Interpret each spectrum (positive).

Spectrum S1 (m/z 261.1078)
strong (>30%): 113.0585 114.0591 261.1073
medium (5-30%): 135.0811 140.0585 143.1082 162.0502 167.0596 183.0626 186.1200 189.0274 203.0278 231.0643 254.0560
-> Ion formula probably C13H18NaO4+. This ion alone may not settle the call. Some main peaks are unassigned, so the spectrum may be mixed. Elutes at 4.7 min.

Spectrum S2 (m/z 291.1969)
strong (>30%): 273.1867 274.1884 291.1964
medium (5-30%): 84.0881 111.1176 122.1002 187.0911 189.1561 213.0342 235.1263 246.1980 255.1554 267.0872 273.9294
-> Ion formula probably C18H27O3+. Some main peaks are unassigned, so the spectrum may be mixed. Elutes at 4.7 min.

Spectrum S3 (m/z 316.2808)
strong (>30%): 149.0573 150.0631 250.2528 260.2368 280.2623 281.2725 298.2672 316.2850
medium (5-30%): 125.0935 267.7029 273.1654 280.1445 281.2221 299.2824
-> Ion formula probably C18H38NO3+. This scan alone may not settle the call. Some main peaks are unassigned, so the spectrum may be mixed. Elutes at 4.8 min.

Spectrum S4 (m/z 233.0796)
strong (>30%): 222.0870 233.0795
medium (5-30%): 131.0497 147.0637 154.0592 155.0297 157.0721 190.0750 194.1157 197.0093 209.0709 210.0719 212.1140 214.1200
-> Ion formula probably C11H14NaO4+. This scan alone may not settle the call. Some main peaks are unassigned, so the spectrum may be mixed. Elutes at 4.8 min.

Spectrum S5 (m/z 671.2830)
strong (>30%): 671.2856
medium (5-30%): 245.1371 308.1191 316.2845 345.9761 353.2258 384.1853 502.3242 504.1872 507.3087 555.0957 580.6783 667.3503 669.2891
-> C30H48NaO15+; most likely C30H48O15 as [M+Na]+. No structure assigned. This ion alone may not settle the call. Estimated probability 0.82. Elutes at 4.8 min.

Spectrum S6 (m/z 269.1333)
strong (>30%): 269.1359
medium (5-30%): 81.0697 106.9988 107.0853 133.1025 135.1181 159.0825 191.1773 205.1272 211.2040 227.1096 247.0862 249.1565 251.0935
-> Composition C12H22NaO5+; not identified further. This ion alone may not settle the call. Elutes at 4.8 min.

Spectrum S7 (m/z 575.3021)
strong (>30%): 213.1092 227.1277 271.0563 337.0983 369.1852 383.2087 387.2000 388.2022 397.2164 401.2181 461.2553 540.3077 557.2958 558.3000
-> Composition C28H47O12+; not identified further. This scan alone may not settle the call. Some main peaks are unassigned, so the spectrum may be mixed. Elutes at 4.9 min.

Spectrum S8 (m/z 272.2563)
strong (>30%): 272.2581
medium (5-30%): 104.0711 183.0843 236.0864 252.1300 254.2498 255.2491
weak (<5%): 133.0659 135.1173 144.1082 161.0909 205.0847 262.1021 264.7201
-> Composition C16H34NO2+; not identified further. This scan alone may not settle the call. Elutes at 4.9 min.

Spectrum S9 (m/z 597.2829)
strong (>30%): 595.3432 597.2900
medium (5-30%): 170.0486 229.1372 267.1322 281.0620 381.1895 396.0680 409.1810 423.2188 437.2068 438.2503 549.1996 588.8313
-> Ion formula probably C28H46NaO12+. This ion alone may not settle the call. Estimated probability 0.86. Elutes at 4.9 min.
Peaks: 409.1810 C19H30NaO8+ | 437.2068 C19H33O11+ | 597.2900 C28H46NaO12+ (precursor)

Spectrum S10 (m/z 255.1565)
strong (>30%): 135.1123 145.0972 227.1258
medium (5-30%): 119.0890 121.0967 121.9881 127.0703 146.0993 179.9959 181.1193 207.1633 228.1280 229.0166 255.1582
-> Composition C14H23O4+; not identified further. This scan alone may not settle the call. Some main peaks are unassigned, so the spectrum may be mixed. Elutes at 4.9 min.

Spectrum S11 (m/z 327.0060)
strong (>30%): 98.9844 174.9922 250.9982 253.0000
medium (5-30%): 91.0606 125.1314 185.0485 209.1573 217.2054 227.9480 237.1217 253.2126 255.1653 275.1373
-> Composition C9H19Cl3O4P+; not identified further. This scan alone may not settle the call. Some main peaks are unassigned, so the spectrum may be mixed. Elutes at 4.9 min.

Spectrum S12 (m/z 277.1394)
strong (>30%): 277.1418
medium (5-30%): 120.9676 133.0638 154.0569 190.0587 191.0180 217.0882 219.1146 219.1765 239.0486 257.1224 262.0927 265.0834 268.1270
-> Composition C14H22NaO4+; not identified further. This ion alone may not settle the call. Elutes at 4.9 min.

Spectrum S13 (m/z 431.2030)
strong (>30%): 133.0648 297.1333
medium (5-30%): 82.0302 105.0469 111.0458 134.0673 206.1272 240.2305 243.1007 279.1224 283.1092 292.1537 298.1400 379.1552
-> C24H31O7+; most likely C24H30O7 as [M+H]+. No structure assigned. This scan alone may not settle the call. Estimated probability 0.90. Elutes at 4.9 min.
Peaks: 111.0458 C6H7O2+ | 133.0648 C9H9O+ | 243.1007 C15H15O3+ | 279.1224 C15H19O5+ | 283.1092 C21H15O+ | 297.1333 C15H21O6+ | 379.1552 C23H23O5+ (loss of CH8O2)

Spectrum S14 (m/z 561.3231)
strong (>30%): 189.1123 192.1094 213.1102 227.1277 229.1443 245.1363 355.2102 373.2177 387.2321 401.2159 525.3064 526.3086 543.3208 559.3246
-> Ion formula probably C28H49O11+. Elutes at 5.0 min.
Peaks: 189.1123 C9H17O4+ | 213.1102 C11H17O4+ | 227.1277 C12H19O4+ | 229.1443 C12H21O4+ | 245.1363 C12H21O5+ | 355.2102 C19H31O6+ | 401.2159 C20H33O8+ | 525.3064 C28H45O9+ (loss of 2 H2O) | 543.3208 C28H47O10+ (loss of H2O)

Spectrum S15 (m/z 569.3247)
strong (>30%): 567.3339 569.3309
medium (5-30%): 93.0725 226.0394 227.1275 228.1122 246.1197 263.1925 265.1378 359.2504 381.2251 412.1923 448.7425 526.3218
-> Ion formula probably C28H50NaO10+. This ion alone may not settle the call. Some main peaks are unassigned, so the spectrum may be mixed. Elutes at 5.0 min.

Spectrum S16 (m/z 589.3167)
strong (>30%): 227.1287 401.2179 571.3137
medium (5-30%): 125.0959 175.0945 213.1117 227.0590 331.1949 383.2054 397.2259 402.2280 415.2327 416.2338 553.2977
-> Ion formula probably C29H49O12+. Elutes at 5.0 min.
Peaks: 125.0959 C8H13O+ | 175.0945 C8H15O4+ | 213.1117 C11H17O4+ | 227.1287 C12H19O4+ | 383.2054 C20H31O7+ | 397.2259 C21H33O7+ | 401.2179 C20H33O8+ | 415.2327 C21H35O8+ | 553.2977 C29H45O10+ (loss of 2 H2O) | 571.3137 C29H47O11+ (loss of H2O)

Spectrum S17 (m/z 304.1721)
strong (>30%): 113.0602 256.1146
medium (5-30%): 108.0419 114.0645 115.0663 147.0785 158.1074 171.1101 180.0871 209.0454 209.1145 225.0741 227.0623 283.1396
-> Ion formula probably C14H26NO6+. This scan alone may not settle the call. Some main peaks are unassigned, so the spectrum may be mixed. Elutes at 5.1 min.

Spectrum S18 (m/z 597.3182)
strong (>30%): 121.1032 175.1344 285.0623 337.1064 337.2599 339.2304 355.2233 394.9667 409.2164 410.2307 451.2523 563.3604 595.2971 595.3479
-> Ion formula probably C29H50NaO11+. This ion alone may not settle the call. Elutes at 5.1 min.

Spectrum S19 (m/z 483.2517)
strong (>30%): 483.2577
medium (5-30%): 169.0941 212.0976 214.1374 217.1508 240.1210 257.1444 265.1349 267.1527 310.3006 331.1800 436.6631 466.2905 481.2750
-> Ion formula probably C23H40NaO9+. This ion alone may not settle the call. Elutes at 5.1 min.

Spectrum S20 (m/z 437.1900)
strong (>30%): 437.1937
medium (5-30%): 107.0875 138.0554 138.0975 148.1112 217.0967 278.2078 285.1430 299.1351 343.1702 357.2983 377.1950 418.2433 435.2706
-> Ion formula probably C24H30NaO6+. This ion alone may not settle the call. Elutes at 5.2 min.

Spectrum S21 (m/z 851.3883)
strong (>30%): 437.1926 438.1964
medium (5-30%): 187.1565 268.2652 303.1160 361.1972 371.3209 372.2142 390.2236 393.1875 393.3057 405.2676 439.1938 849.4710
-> Ion formula probably C48H60NaO12+. This scan alone may not settle the call. Estimated probability 0.72. Elutes at 5.2 min.
Peaks: 405.2676 C24H37O5+

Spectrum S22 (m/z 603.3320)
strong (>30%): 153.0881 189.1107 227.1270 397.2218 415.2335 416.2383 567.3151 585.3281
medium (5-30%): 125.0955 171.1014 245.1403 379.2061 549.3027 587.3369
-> Ion formula probably C30H51O12+. Elutes at 5.2 min.
Peaks: 125.0955 C8H13O+ | 171.1014 C9H15O3+ | 189.1107 C9H17O4+ | 227.1270 C12H19O4+ | 245.1403 C12H21O5+ | 397.2218 C21H33O7+ | 415.2335 C21H35O8+ | 549.3027 C30H45O9+ (loss of 3 H2O) | 567.3151 C30H47O10+ (loss of 2 H2O) | 585.3281 C30H49O11+ (loss of H2O)

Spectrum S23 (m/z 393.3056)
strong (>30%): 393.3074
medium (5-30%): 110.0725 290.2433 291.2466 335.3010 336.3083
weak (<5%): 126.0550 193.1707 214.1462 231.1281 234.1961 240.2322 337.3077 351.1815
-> [M+Na]+ of C21H42N2O3; a weak lead is Myristamidopropyl betaine, CCCCCCCCCCCCCC(=O)NCCC[N+](C)(C)CC(=O)[O-] or something close to it. This scan alone may not settle the call. Estimated probability 0.65. Elutes at 5.2 min.
Peaks: 126.0550 C6H8NO2+ | 193.1707 C12H21N2+ | 240.2322 C15H30NO+ | 290.2433 C17H33NNaO+ | 335.3010 C19H40N2NaO+ (loss of C2H2O2) | 337.3077 C20H42NaO2+ (loss of CN2O) | 393.3074 C21H42N2NaO3+ (precursor)
Candidates for C21H42N2O3 [M+Na]+, with the chance of each: Myristamidopropyl betaine, CCCCCCCCCCCCCC(=O)NCCC[N+](C)(C)CC(=O)[O-], p=0.65 | none of these, p=0.35

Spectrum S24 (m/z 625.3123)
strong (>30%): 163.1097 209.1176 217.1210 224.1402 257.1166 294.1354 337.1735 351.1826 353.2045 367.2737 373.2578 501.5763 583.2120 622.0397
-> Ion formula probably C30H50NaO12+. This ion alone may not settle the call. Elutes at 5.2 min.

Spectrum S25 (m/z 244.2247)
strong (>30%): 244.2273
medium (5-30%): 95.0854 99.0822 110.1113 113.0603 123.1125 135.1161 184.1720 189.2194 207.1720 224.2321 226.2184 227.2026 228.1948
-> Ion formula probably C14H30NO2+. This scan alone may not settle the call. Elutes at 5.3 min.

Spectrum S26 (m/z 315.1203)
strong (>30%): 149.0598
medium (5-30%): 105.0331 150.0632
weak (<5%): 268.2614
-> [M+H]+ of C18H18O5, probably Diethylene glycol dibenzoate, O=C(OCCOCCOC(=O)c1ccccc1)c1ccccc1. This scan alone may not settle the call. Estimated probability 0.81. Elutes at 5.4 min.
Peaks: 105.0331 C7H5O+ benzoyl | 149.0598 C9H9O2+
Candidates for C18H18O5 [M+H]+, with the chance of each: Diethylene glycol dibenzoate, O=C(OCCOCCOC(=O)c1ccccc1)c1ccccc1, p=0.81 | none of these, p=0.19

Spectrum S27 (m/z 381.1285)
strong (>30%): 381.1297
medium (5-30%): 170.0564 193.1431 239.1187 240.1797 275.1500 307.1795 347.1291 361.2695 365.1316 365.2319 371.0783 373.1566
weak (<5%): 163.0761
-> Ion formula probably C20H22NaO6+. This ion alone may not settle the call. Elutes at 5.4 min.

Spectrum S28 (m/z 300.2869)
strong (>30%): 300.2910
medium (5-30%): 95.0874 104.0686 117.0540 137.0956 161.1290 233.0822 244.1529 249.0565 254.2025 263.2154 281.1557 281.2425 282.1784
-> Ion formula probably C18H38NO2+. This scan alone may not settle the call. Elutes at 5.5 min.

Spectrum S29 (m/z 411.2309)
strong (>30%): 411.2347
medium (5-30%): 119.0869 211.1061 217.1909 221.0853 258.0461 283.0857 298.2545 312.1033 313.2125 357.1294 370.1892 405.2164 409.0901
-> Ion formula probably C20H36NaO7+. This ion alone may not settle the call. Some main peaks are unassigned, so the spectrum may be mixed. Elutes at 5.5 min.

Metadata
Source: Homo sapiens
Acquired on: maXis
Run details: clinical group: healthy; method: reverse phase C18, positive ESI, Maxis Impact II; time: Week 4; material: skin swab, chest
Data set: Lululemon clothes study
Tags: clothes, beauty
Accession: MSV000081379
